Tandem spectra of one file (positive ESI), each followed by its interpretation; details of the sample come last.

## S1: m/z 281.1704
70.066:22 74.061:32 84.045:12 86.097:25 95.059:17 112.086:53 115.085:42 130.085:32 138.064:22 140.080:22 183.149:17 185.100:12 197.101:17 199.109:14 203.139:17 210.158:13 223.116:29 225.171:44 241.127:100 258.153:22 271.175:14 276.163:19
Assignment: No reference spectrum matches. Formula: undetermined. Small ions: 115.085 C5H11N2O+, 86.097 C5H12N+, 84.045 C4H6NO+, 74.061 C3H8NO+, 70.066 C4H8N+. Often a marker: 86.097 (leucine or isoleucine immonium), 70.066 (proline immonium); isomers are possible. tR 0.6 min.

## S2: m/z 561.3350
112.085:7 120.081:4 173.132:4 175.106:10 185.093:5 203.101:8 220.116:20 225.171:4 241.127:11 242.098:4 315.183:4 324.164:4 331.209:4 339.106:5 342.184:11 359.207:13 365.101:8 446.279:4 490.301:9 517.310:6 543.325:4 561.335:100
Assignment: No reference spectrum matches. Candidate ion formulas, none certain: C31H49N2O5S+, score 0.57. Assuming C31H49N2O5S+: fragments: 543.325 C31H47N2O4S+, 517.310 C29H45N2O4S+, 331.209 C21H31OS+, 203.101 C8H15N2O4+, 185.093 C13H13O+, 175.106 C7H15N2O3+, 173.132 C13H17+, 120.081 C8H10N+. Neutral losses: H2O to 543.325. tR 0.6 min.

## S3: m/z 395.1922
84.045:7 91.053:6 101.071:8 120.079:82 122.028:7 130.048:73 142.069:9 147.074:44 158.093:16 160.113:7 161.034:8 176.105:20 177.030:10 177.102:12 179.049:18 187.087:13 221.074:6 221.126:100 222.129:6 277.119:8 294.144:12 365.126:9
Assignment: Tentatively Thr-Phe-Gln, CC(O)C(N)C(=O)NC(Cc1ccccc1)C(=O)NC(CCC(N)=O)C(=O)O or a related isomer (C18H26N4O6, [M+H]+). Likely class: Polypeptides. tR 0.7 min.
Peak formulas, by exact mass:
- 294.144 C14H20N3O4+ (C4H7NO2 lost)
- 221.126 C12H17N2O2+ (C6H10N2O4 lost)
- 221.074 C7H13N2O6+ (C11H14N2 lost)
- 179.049 C13H7O+
- 177.102 C10H13N2O+
- 177.030 C8H5N2O3+
- 176.105 C11H14NO+
- 161.034 C8H5N2O2+
- 130.048 C5H8NO3+
- 120.079 C8H10N+
- 101.071 C4H9N2O+
- 91.053 C7H7+
- 84.045 C4H6NO+
Ranked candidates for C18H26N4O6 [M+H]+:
- Thr-Phe-Gln, CC(O)C(N)C(=O)NC(Cc1ccccc1)C(=O)NC(CCC(N)=O)C(=O)O, p=0.60
- something else, p=0.40

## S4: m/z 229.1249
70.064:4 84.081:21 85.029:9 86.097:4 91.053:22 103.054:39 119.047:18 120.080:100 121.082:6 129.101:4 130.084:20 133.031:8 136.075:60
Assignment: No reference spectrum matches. Formula: undetermined. Small ions: 85.029 C4H5O2+. tR 0.7 min.

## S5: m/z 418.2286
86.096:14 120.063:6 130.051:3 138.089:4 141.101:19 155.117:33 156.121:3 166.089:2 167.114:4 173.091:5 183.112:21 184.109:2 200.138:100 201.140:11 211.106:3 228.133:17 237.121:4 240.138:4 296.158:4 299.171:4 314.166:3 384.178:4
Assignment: Ion C17H32N5O7+, likely [M+H]+ of C17H31N5O7; structure open. This scan alone may not settle the call. tR 0.7 min.
Peak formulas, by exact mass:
- 299.171 C13H23N4O4+ (C4H9NO3 lost)
- 296.158 C14H22N3O4+ (C3H10N2O3 lost)
- 228.133 C10H18N3O3+ (C7H14N2O4 lost)
- 200.138 C9H18N3O2+
- 183.112 C9H15N2O2+
- 173.091 C7H13N2O3+
- 167.114 C4H15N4O3+
- 155.117 C8H15N2O+
- 141.101 C7H13N2O+
- 86.096 C5H12N+
Ranked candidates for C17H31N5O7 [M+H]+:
- CC(C)CC(NC(=O)C(CO)NC(=O)C(CCC(N)=O)NC(=O)C(C)N)C(=O)O (in silico), p=0.10
- CCC(C)C(NC(=O)C(CO)NC(=O)C(CCC(N)=O)NC(=O)C(C)N)C(=O)O (in silico), p=0.03
- something else, p=0.87

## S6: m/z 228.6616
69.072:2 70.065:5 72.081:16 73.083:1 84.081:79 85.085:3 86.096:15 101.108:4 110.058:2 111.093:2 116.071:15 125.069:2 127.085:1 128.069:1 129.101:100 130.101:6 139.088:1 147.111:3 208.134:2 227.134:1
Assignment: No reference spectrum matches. Formula: undetermined. tR 1.0 min.

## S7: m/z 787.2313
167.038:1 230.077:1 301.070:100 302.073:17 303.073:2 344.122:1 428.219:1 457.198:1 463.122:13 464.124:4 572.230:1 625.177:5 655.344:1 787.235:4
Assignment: Ion C34H43O21+, likely [M+H]+ of C34H42O21; structure open. tR 1.8 min.
Peak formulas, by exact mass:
- 463.122 C22H23O11+
- 301.070 C16H13O6+

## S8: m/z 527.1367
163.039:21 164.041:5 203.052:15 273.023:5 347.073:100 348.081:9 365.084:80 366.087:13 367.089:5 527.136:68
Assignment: Tentatively O=C(C=Cc1ccc(O)c(O)c1)OC1C(OC2(CO)OC(CO)C(O)C2O)OC(CO)C(O)C1O or a related isomer (C21H28O14, [M+Na]+). tR 2.0 min.
Peak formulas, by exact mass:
- 527.136 C21H28NaO14+ precursor
- 347.073 C15H16NaO8+ (C6H12O6 lost)
- 273.023 C10H9O9+
Ranked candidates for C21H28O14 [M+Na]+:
- O=C(C=Cc1ccc(O)c(O)c1)OC1C(OC2(CO)OC(CO)C(O)C2O)OC(CO)C(O)C1O, p=0.11
- something else, p=0.89

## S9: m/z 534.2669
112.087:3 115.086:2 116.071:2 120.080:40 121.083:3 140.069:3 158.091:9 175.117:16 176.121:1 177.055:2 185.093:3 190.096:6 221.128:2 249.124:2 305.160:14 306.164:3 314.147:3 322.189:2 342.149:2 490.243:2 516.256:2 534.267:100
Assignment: Best ion formula, uncertain: C26H41NNaO9+. Another ion of the same compound would help confirm this. tR 2.2 min.
Peak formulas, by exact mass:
- 534.267 C26H41NNaO9+ precursor
- 516.256 C26H39NNaO8+ (H2O lost)
- 342.149 C14H25NNaO7+ (C12H16O2 lost)
- 185.093 C11H14NaO+
- 177.055 C10H9O3+
- 140.069 C7H10NO2+
- 120.080 C8H10N+
- 116.071 C5H10NO2+

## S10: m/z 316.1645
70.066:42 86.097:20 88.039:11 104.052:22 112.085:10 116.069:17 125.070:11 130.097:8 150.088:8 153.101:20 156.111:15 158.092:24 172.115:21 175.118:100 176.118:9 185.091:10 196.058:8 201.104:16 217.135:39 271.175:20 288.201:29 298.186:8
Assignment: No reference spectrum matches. Formula: undetermined. Small ions: 116.069 C5H10NO2+, 88.039 C3H6NO2+, 86.097 C5H12N+, 70.066 C4H8N+. Often a marker: 86.097 (leucine or isoleucine immonium), 70.066 (proline immonium); isomers are possible. tR 2.3 min.

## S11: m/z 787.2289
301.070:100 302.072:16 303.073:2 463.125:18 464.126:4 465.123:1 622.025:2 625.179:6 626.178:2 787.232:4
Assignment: Ion C34H43O21+, likely [M+H]+ of C34H42O21; structure open. tR 2.4 min.
Peak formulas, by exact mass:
- 787.232 C34H43O21+ precursor
- 463.125 C15H27O16+
- 301.070 C16H13O6+

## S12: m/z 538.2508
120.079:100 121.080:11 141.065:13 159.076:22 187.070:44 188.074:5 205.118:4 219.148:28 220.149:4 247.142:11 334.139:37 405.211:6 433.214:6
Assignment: Ion C24H36N5O9+, likely [M+H]+ of C24H35N5O9; structure open. This scan alone may not settle the call. tR 2.9 min.
Peak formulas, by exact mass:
- 433.214 C19H33N2O9+ (C5H3N3 lost)
- 247.142 C14H19N2O2+
- 219.148 C13H19N2O+
- 205.118 C8H17N2O4+
- 187.070 C7H11N2O4+
- 159.076 C6H11N2O3+
- 141.065 C6H9N2O2+
- 120.079 C8H10N+
Ranked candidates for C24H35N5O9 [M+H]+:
- CC(C)CC(NC(=O)C(CCC(=O)O)NC(=O)C(CC(N)=O)NC(=O)C(N)Cc1ccc(O)cc1)C(=O)O (in silico), p=0.06
- CCC(C)C(NC(=O)C(CCC(=O)O)NC(=O)C(CC(N)=O)NC(=O)C(N)Cc1ccc(O)cc1)C(=O)O (in silico), p=0.06
- something else, p=0.88

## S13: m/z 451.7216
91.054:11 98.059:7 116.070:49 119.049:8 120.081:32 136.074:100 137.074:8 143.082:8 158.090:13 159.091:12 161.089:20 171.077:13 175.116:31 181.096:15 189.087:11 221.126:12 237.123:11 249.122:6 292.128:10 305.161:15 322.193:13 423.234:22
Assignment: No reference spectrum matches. Formula: undetermined. Small ions: 120.081 C8H10N+, 116.070 C5H10NO2+, 91.054 C7H7+. Often a marker: 120.081 (phenylalanine immonium); isomers are possible. tR 3.0 min.

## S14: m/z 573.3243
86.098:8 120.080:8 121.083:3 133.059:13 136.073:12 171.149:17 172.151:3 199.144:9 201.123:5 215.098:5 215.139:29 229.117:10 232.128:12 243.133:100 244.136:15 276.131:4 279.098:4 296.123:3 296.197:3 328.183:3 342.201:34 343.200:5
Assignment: Best ion formula, uncertain: C25H45N6O9+. Another ion of the same compound would help confirm this. tR 3.0 min.
Peak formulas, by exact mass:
- 342.201 C16H28N3O5+
- 232.128 C9H18N3O4+
- 215.139 C10H19N2O3+
- 215.098 C4H15N4O6+
- 201.123 C9H17N2O3+
- 199.144 C10H19N2O2+
- 171.149 C9H19N2O+
- 133.059 C4H9N2O3+
- 120.080 C8H10N+

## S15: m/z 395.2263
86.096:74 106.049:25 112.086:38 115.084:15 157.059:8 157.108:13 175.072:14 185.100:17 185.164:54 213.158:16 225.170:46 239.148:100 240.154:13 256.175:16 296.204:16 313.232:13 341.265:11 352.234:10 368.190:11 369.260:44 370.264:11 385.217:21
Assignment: Ion C17H32N4NaO5+, likely [M+Na]+ of C17H32N4O5; structure open. Another ion of the same compound would help confirm this. tR 3.1 min.
Peak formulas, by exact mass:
- 256.175 C14H23N3Na+ (C3H9NO5 lost)
- 225.170 C11H21N4O+ (C6H11NaO4 lost)
- 185.164 C10H21N2O+
- 185.100 C5H14N4NaO2+
- 175.072 C9H12NaO2+
- 157.108 C6H13N4O+
- 157.059 C6H9N2O3+
- 112.086 C5H10N3+
- 106.049 C3H8NO3+
- 86.096 C5H12N+

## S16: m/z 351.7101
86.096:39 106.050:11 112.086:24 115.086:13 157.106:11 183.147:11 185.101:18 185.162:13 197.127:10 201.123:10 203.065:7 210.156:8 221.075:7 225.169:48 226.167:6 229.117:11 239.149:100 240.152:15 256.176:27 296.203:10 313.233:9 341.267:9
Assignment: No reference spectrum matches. Formula: undetermined. Small ions: 115.086 C5H11N2O+, 86.096 C5H12N+. Often a marker: 86.096 (leucine or isoleucine immonium); isomers are possible. tR 3.1 min.

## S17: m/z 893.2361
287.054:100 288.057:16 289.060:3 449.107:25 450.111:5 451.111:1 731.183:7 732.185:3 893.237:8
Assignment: Tentatively Cyanidin-3-p-hydroxybenzoyl sophoroside-5-glucoside, O=C(OCC1OC(OC2C(Oc3cc4c(OC5OC(CO)C(O)C(O)C5O)cc(O)cc4[o+]c3-c3ccc(O)c(O)c3)OC(CO)C(O)C2O)C(O)C(O)C1O)c1ccc(O)cc1 or a related isomer (C40H45O23, [M]+). tR 3.2 min.
Peak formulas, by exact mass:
- 893.237 C40H45O23+ precursor
- 287.054 C15H11O6+
Ranked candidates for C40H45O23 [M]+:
- Cyanidin-3-p-hydroxybenzoyl sophoroside-5-glucoside, O=C(OCC1OC(OC2C(Oc3cc4c(OC5OC(CO)C(O)C(O)C5O)cc(O)cc4[o+]c3-c3ccc(O)c(O)c3)OC(CO)C(O)C2O)C(O)C(O)C1O)c1ccc(O)cc1, p=0.41
- O=C(OCC1OC(Oc2cc3c(OC4OC(CO)C(O)C(O)C4O)cc(O)cc3[o+]c2-c2ccc(O)c(O)c2)C(OC2OC(CO)C(O)C(O)C2O)C(O)C1O)c1ccc(O)cc1, p=0.23
- O=C(OCC1OC(Oc2cc(O)c3cc(OC4OC(CO)C(O)C(O)C4O)c(-c4ccc(O)c(O)c4)[o+]c3c2)C(O)C(O)C1O)c1ccc(OC2OC(CO)C(O)C(O)C2O)cc1, p=0.11
- something else, p=0.25

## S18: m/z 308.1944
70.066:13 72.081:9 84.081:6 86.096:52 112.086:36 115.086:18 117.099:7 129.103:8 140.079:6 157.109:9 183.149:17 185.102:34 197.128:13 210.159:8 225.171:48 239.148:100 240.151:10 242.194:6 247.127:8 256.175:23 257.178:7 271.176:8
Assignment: Best ion formula, uncertain: C16H26N3O3+. The call may need more than this one scan. tR 3.2 min.
Peak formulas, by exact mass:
- 210.159 C11H20N3O+ (C5H6O2 lost)
- 197.128 C10H17N2O2+ (C6H9NO lost)
- 183.149 C10H19N2O+ (C6H7NO2 lost)
- 115.086 C5H11N2O+ (C11H15NO2 lost)
- 112.086 C5H10N3+ (C11H16O3 lost)
- 86.096 C5H12N+
- 84.081 C5H10N+
- 72.081 C4H10N+
- 70.066 C4H8N+

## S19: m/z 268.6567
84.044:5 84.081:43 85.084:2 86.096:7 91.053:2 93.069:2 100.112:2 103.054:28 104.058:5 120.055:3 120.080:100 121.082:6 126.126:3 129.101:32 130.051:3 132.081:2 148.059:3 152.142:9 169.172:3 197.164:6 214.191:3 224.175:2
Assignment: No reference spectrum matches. Formula: undetermined. tR 3.2 min.

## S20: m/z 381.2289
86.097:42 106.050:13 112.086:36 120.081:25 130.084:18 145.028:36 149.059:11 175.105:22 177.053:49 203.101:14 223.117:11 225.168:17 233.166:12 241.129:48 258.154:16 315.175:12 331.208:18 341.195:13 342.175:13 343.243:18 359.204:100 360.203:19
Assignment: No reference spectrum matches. Formula: undetermined. Small ions: 120.081 C8H10N+, 86.097 C5H12N+. Often a marker: 120.081 (phenylalanine immonium), 86.097 (leucine or isoleucine immonium); isomers are possible. tR 3.2 min.

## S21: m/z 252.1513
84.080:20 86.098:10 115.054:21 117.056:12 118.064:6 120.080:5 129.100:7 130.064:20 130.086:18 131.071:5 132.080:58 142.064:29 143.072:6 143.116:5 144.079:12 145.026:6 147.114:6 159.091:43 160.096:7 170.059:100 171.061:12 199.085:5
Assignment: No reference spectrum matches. Formula: undetermined. Small ions: 132.080 C9H10N+, 84.080 C5H10N+. Often a marker: 84.080 (lysine or pipecolate immonium); isomers are possible. tR 3.3 min.

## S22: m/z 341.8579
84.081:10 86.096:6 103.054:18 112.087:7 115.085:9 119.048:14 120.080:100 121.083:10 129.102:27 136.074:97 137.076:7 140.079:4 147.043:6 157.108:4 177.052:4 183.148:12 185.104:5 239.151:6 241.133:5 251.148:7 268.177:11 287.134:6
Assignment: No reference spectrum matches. Formula: undetermined. Small ions: 129.102 C6H13N2O+, 115.085 C5H11N2O+, 103.054 C8H7+, 86.096 C5H12N+, 84.081 C5H10N+. tR 3.3 min.

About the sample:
Source given for the study: food metagenome
Mass spectrometer: maXis
Study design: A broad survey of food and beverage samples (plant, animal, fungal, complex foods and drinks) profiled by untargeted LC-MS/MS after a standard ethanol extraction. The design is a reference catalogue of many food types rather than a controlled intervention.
Run details: food category: food_source_plant; method: C18 reverse phase UHPLC, ESI positive, Bruker maXis impact HD; setting: solid material, frozen; material: Sweet_potato_baked_peel_eaten_fat_added_in_cooking; extract: ethanol-water (19:1)
Project: GFOP - Food - Beverage - Data set 1
